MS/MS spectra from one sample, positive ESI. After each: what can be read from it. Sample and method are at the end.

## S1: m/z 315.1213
Big peaks (over 50%): 149.0597 [C9H9O2+]. Mid-size peaks (15 to 50%): 106.0863. Small peaks (up to 15%): 255.2283, 150.0646, 105.0347 [C7H5O+ benzoyl], 88.0767.
Likely Diethylene glycol dibenzoate, O=C(OCCOCCOC(=O)c1ccccc1)c1ccccc1 (C18H18O5, [M+H]+). A better scan would help confirm this. RT 5.9 min.
Ranked candidates for C18H18O5 [M+H]+: Diethylene glycol dibenzoate, O=C(OCCOCCOC(=O)c1ccccc1)c1ccccc1 (0.87) | other (0.13)

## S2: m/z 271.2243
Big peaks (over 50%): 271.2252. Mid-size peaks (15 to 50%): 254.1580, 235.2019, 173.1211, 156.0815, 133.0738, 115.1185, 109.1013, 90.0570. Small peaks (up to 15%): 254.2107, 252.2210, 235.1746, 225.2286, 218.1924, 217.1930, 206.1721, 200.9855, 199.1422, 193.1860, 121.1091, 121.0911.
Tentative composition C16H31O3+. A better scan would help confirm this. Some main peaks are unassigned, so the spectrum may be mixed. RT 5.9 min.

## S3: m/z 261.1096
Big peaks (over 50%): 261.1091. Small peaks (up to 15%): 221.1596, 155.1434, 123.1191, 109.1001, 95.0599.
Composition C13H18NaO4+; not identified further. Another ion of the same compound would help confirm this. RT 5.9 min.

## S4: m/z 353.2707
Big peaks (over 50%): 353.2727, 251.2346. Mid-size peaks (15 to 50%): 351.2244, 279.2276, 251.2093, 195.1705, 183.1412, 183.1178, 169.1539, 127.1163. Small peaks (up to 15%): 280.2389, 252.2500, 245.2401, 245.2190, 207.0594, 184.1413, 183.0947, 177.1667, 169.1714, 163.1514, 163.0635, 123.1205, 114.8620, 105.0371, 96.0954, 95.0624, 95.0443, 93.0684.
Fragments with one fitting formula: 169.1714 C10H21N2+. No confident formula. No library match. RT 6.0 min.

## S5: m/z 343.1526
Big peaks (over 50%): 163.0747 [C10H11O2+]. Small peaks (up to 15%): 164.0783, 105.0334 [C7H5O+].
[M+H]+ of C20H22O5; best candidate, uncertain: Di(propylene glycol) dibenzoate, CC(COCC(C)OC(=O)c1ccccc1)OC(=O)c1ccccc1. Class: Benzene and substituted derivatives. RT 6.0 min.
Ranked candidates for C20H22O5 [M+H]+: Di(propylene glycol) dibenzoate, CC(COCC(C)OC(=O)c1ccccc1)OC(=O)c1ccccc1 (0.61) | 2-(2-benzoyloxypropoxy)propyl benzoate, CC(COC(=O)c1ccccc1)OCC(C)OC(=O)c1ccccc1 (0.11) | 3-(3-benzoyloxypropoxy)propyl benzoate, O=C(OCCCOCCCOC(=O)c1ccccc1)c1ccccc1 (0.10) | 2-(1-benzoyloxypropan-2-yloxy)propyl benzoate, CC(COC(=O)c1ccccc1)OC(C)COC(=O)c1ccccc1 (0.09) | other (0.09)

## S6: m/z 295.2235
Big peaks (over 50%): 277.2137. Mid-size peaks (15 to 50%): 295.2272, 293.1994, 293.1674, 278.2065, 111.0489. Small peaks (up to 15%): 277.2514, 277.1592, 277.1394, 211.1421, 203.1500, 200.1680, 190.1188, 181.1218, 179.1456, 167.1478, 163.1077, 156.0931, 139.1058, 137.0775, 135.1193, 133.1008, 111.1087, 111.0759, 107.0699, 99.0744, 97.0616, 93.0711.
Composition C18H31O3+; not identified further. A better scan would help confirm this. Some main peaks are unassigned, so the spectrum may be mixed. RT 6.0 min.

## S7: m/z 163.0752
Big peaks (over 50%): 163.0756 [C10H11O2+ precursor]. Mid-size peaks (15 to 50%): 105.0337 [C7H5O+ loss of C3H6O]. Small peaks (up to 15%): 147.1982.
Composition C10H11O2+; not identified further. A better scan would help confirm this. RT 6.0 min.
Ranked candidates: Allyl benzoate, C=CCOC(=O)c1ccccc1 as [M+H]+ (0.34) | Benzoylacetone, CC(=O)CC(=O)c1ccccc1 as [M+H]+ (0.10) | 3-hydroxypropyl benzoate, O=C(OCCCO)c1ccccc1 as [M+H-H2O]+ (0.05) | other (0.51)

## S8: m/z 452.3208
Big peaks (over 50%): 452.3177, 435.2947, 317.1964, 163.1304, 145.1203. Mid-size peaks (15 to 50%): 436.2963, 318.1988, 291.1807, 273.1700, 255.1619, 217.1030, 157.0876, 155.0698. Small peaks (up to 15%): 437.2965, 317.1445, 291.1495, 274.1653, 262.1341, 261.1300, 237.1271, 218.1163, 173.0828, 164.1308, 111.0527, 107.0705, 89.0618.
Composition C22H46NO8+; not identified further. Another ion of the same compound would help confirm this. Some main peaks are unassigned, so the spectrum may be mixed. RT 6.0 min.

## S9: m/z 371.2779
Big peaks (over 50%): 353.2661 [C21H37O4+ loss of H2O]. Mid-size peaks (15 to 50%): 354.2689, 279.2251, 95.0873 [C7H11+]. Small peaks (up to 15%): 369.2087, 353.1882, 280.2258, 233.2305, 230.1413, 229.1435 [C12H21O4+], 191.0813, 183.1375 [C11H19O2+], 173.1366, 169.1599 [C11H21O+], 167.1072 [C10H15O2+], 153.1299, 153.1054, 149.0610 [C9H9O2+], 131.0810, 121.1036.
Tentative composition C21H39O5+. A better scan would help confirm this. RT 6.0 min.

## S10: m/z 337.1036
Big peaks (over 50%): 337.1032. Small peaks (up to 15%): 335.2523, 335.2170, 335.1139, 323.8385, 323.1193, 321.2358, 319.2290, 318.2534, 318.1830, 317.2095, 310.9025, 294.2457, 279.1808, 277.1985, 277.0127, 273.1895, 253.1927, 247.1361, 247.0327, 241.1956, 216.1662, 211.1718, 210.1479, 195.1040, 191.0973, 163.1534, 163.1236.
Tentative composition C18H18NaO5+. Another ion of the same compound would help confirm this. RT 6.0 min.

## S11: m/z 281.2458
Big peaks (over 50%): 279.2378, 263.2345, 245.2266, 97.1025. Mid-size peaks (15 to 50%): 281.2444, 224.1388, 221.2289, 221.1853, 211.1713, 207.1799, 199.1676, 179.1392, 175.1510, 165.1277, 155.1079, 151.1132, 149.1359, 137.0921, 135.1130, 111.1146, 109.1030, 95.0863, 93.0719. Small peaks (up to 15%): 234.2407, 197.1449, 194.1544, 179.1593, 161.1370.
Tentatively the lipid FA 18:2 (C18H32O2, [M+H]+). RT 6.0 min.

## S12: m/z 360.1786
Big peaks (over 50%): 163.0749 [C10H11O2+]. Small peaks (up to 15%): 164.0785, 105.0347 [C7H5O+].
[M+NH4]+ of C20H22O5; best candidate, uncertain: Di(propylene glycol) dibenzoate, CC(COCC(C)OC(=O)c1ccccc1)OC(=O)c1ccccc1. Class: Benzene and substituted derivatives. RT 6.1 min.
Ranked candidates for C20H22O5 [M+NH4]+: Di(propylene glycol) dibenzoate, CC(COCC(C)OC(=O)c1ccccc1)OC(=O)c1ccccc1 (0.63) | 2-(2-benzoyloxypropoxy)propyl benzoate, CC(COC(=O)c1ccccc1)OCC(C)OC(=O)c1ccccc1 (0.14) | 2-(1-benzoyloxypropan-2-yloxy)propyl benzoate, CC(COC(=O)c1ccccc1)OC(C)COC(=O)c1ccccc1 (0.06) | 3-(3-benzoyloxypropoxy)propyl benzoate, O=C(OCCCOCCCOC(=O)c1ccccc1)c1ccccc1 (0.04) | other (0.13)

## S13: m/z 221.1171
Big peaks (over 50%): 163.0765 [C10H11O2+ loss of C3H6O]. Mid-size peaks (15 to 50%): 105.0355. Small peaks (up to 15%): 221.1159 [C13H17O3+ precursor], 215.0147, 209.0649, 197.0129, 178.9968, 164.0747.
Composition C13H17O3+; not identified further. A better scan would help confirm this. RT 6.2 min.

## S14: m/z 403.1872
Big peaks (over 50%): 163.0745 [C10H11O2+]. Mid-size peaks (15 to 50%): 254.2496. Small peaks (up to 15%): 401.3246, 401.1916, 384.3057, 365.2678, 348.2676, 343.1554 [C20H23O5+ loss of CH4N2O], 339.1972, 304.1775, 247.2216, 244.1687 [C16H22NO+], 239.1662 [C14H23O3+], 227.1987, 225.0967, 215.0892 [C10H15O5+], 213.1701, 184.0692, 181.1218 [C11H17O2+], 175.1440 [C8H19N2O2+], 164.0719 [C9H10NO2+], 163.0023, 155.0925, 145.8534, 144.0481, 106.0199, 105.0292 [C2H5N2O3+].
Tentative composition C21H27N2O6+. A better scan would help confirm this. RT 6.2 min.

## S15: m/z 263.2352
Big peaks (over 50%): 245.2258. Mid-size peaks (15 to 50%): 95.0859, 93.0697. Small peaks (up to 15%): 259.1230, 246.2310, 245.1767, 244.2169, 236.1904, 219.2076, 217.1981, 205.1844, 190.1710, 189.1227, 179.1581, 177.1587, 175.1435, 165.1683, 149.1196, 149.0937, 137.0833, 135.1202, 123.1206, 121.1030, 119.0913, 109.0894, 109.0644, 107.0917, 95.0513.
Precursor loses H2O to 245.2258. Tentative formulas, best first: C18H31O+ (score 0.90, explains 40%). Under C18H31O+: peaks explained: 245.2258 C18H29+, 121.1030 C9H13+, 109.0644 C7H9O+, 95.0859 C7H11+, 93.0697 C7H9+. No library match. RT 6.2 min.

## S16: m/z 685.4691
Big peaks (over 50%): 227.1990 [C14H27O2+]. Mid-size peaks (15 to 50%): 685.4673 [C34H69O13+ precursor], 228.2004. Small peaks (up to 15%): 309.1891 [C14H29O7+], 291.2332 [C19H31O2+], 177.1150, 133.0837.
Likely CCCCCCCCCCCC(=O)OCCOCCOCCOCCOCCOCCOCCOCCOCCOCCOCCO or a close isomer (C34H68O13, [M+H]+). RT 6.3 min.
Ranked candidates for C34H68O13 [M+H]+: CCCCCCCCCCCC(=O)OCCOCCOCCOCCOCCOCCOCCOCCOCCOCCOCCO (0.70) | other (0.30)

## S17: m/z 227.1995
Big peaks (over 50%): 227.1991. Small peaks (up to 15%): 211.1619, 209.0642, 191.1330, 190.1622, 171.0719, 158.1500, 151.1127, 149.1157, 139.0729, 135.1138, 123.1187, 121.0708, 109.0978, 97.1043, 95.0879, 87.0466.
Tentative composition C14H27O2+. A better scan would help confirm this. RT 6.3 min.

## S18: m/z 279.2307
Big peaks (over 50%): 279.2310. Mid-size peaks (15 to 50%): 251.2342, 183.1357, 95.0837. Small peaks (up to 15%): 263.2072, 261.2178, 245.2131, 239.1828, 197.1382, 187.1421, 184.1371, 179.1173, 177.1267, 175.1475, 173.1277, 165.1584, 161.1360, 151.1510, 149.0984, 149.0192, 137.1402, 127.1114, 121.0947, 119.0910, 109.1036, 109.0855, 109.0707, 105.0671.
Composition C18H31O2+; not identified further. A better scan would help confirm this. RT 6.4 min.

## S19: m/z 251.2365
Big peaks (over 50%): 251.2357 [C17H31O+ precursor]. Mid-size peaks (15 to 50%): 169.1586 [C11H21O+ loss of C6H10]. Small peaks (up to 15%): 233.2264 [C17H29+ loss of H2O], 232.0565, 195.1746 [C13H23O+ loss of C4H8], 189.1289, 170.1593, 163.1317, 153.1313, 151.1345, 142.1324, 135.1106, 135.0836, 123.1139, 121.0928, 109.0960, 108.0868, 107.0897, 95.0865 [C7H11+].
C17H31O+; most likely C17H30O as [M+H]+. No structure assigned. RT 6.4 min.
Ranked candidates for C17H30O [M+H]+: CCC(O)C1C2CCC3C2C(C)(C)CCCC31C (0.06) | CC1CCOC2CC(C)(C3CCCCC3)CCC12 (0.05) | other (0.89)

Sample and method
Species: Homo sapiens
Instrument: maXis
Clinical group: deceased
Method: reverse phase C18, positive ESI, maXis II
Treatment: decomposition of donor body outdoors
Extract: 80% methanol
Material: skin swab
Title: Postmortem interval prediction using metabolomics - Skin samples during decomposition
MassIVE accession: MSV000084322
